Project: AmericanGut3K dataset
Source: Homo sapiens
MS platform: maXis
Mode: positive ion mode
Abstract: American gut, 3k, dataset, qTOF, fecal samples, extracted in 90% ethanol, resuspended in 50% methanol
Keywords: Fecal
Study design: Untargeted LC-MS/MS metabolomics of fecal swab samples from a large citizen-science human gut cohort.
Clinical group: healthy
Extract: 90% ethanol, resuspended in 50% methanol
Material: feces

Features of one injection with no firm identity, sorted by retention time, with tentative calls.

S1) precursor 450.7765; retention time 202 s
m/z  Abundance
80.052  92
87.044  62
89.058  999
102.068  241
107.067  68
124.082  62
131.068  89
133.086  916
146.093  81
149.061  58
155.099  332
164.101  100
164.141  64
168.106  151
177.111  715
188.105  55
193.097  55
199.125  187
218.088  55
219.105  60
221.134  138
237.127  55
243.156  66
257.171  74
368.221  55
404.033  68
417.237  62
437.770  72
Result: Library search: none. Formula: undetermined. By mass alone: 133.086 C6H13O3+, 87.044 C4H7O2+.

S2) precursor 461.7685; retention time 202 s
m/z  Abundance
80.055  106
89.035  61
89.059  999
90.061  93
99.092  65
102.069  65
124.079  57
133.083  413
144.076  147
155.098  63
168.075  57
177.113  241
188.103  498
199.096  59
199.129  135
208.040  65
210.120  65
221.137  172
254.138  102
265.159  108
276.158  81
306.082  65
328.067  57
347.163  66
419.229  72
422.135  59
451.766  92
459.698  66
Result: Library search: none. Formula: undetermined. By mass alone: 144.076 C5H10N3O2+, 99.092 C5H11N2+, 89.059 C4H9O2+.

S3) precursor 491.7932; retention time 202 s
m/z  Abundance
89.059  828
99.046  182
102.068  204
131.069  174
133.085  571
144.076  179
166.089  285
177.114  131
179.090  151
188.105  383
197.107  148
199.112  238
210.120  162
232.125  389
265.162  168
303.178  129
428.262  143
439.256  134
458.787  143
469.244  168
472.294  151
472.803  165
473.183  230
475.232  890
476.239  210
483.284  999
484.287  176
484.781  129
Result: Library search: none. Formula: undetermined. By mass alone: 144.076 C5H10N3O2+, 89.059 C4H9O2+.

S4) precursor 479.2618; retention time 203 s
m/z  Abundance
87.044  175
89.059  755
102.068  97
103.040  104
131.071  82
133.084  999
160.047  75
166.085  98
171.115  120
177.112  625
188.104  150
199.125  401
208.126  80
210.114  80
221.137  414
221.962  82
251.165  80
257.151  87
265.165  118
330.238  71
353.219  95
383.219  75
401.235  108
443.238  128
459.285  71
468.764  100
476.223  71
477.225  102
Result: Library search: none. Formula: undetermined. Neutral losses: 2 H2O to 443.238. By mass alone: 89.059 C4H9O2+, 87.044 C4H7O2+.

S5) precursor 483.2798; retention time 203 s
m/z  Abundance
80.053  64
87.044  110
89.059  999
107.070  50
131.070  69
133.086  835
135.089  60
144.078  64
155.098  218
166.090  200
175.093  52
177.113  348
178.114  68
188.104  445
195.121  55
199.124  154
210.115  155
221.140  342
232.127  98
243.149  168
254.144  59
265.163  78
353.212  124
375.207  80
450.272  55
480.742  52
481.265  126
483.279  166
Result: Tentative composition C22H43O11+. This ion alone may not settle the call. Confidence 0.56.

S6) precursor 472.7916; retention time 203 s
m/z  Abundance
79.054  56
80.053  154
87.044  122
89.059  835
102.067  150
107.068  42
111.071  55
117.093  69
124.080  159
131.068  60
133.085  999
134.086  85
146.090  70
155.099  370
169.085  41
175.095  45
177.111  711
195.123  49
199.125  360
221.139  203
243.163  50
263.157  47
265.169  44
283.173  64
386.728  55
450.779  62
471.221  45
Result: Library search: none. Formula: undetermined. By mass alone: 89.059 C4H9O2+, 87.044 C4H7O2+, 79.054 C6H7+.

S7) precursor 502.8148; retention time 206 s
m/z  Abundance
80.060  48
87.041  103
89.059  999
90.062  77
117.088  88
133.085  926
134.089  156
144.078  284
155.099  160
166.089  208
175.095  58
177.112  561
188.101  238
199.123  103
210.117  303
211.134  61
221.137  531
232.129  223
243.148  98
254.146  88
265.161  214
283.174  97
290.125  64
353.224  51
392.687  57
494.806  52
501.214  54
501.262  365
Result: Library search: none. Formula: undetermined. By mass alone: 133.085 C6H13O3+, 89.059 C4H9O2+.

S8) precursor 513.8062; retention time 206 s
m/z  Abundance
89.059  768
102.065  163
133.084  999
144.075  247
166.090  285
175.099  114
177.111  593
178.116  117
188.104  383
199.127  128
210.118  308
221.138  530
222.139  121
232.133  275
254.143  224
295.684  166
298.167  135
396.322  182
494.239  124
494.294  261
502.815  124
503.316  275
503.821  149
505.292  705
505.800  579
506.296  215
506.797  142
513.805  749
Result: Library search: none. Formula: undetermined. By mass alone: 102.065 C3H8N3O+, 89.059 C4H9O2+.

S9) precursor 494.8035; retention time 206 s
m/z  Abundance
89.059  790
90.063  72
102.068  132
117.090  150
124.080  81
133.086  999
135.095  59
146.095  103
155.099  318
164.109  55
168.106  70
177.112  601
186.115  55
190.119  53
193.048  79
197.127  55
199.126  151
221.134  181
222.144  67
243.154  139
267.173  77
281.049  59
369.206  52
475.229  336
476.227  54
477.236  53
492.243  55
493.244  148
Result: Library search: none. Formula: undetermined. By mass alone: 133.086 C6H13O3+, 89.059 C4H9O2+.

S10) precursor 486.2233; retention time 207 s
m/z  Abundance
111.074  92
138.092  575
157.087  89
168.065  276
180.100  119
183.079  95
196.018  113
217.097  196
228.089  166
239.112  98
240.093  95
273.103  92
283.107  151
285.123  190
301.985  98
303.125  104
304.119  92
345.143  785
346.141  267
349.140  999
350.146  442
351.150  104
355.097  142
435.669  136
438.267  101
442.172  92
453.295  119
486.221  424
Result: Tentative composition C25H32N3O7+. A better scan would help confirm this. Confidence 0.69.

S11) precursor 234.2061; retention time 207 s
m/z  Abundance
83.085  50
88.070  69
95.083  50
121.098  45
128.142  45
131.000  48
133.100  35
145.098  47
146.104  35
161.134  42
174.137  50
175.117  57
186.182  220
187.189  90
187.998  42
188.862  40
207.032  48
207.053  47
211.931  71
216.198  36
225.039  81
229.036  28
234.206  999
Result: Tentative composition C12H28NO3+. A better scan would help confirm this.

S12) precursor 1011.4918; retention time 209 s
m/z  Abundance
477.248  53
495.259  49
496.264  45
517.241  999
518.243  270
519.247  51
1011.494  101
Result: Tentative composition C54H68N8NaO10+. Likely class: Carboxylic acids and derivatives. Confidence 0.77.

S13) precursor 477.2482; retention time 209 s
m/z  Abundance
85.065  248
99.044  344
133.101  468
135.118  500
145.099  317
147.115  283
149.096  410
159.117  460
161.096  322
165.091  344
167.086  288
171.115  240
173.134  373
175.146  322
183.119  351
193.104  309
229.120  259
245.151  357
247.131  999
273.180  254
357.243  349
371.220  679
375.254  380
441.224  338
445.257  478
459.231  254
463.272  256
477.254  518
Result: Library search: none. Formula: undetermined. By mass alone: 149.096 C10H13O+, 133.101 C10H13+, 99.044 C5H7O2+.

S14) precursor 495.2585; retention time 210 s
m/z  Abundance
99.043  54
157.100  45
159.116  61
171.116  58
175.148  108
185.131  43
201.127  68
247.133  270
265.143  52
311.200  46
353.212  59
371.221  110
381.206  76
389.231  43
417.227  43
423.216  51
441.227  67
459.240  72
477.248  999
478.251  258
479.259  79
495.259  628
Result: Likely formula C26H38O9 ([M+H]+, ion C26H39O9+). Confidence 0.80.

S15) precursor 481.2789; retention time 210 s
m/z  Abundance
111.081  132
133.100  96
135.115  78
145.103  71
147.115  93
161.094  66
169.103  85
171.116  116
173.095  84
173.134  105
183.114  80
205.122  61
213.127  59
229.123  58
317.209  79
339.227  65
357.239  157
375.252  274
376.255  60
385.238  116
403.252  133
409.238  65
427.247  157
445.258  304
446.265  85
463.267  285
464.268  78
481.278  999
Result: Tentative composition C26H41O8+. Confidence 0.51.

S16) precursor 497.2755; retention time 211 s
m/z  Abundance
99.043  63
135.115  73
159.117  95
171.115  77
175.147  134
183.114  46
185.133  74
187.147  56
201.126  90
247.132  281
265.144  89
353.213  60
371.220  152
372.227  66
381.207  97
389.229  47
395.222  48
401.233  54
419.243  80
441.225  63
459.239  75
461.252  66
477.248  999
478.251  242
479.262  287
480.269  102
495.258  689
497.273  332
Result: Tentative composition C26H41O9+. A better scan would help confirm this.

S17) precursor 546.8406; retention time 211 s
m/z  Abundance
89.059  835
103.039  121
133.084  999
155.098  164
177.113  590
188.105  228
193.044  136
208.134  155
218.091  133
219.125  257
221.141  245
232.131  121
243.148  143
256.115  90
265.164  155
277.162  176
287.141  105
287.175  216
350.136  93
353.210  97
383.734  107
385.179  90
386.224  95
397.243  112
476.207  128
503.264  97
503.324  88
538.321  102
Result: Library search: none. Formula: undetermined. By mass alone: 103.039 C4H7O3+, 89.059 C4H9O2+.

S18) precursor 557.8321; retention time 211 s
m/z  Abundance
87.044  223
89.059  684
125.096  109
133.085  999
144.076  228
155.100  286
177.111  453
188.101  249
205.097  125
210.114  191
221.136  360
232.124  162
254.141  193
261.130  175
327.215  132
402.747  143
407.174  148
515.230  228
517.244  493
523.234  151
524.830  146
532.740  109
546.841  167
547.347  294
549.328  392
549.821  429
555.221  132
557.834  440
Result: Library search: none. Formula: undetermined. By mass alone: 144.076 C5H10N3O2+, 89.059 C4H9O2+, 87.044 C4H7O2+.

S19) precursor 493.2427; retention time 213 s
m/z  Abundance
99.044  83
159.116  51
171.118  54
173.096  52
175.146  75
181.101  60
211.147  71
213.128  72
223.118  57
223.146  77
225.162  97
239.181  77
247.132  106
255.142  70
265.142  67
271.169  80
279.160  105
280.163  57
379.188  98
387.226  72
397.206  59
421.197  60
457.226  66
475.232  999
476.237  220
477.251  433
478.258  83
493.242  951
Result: Tentative composition C26H37O9+. Confidence 0.80.
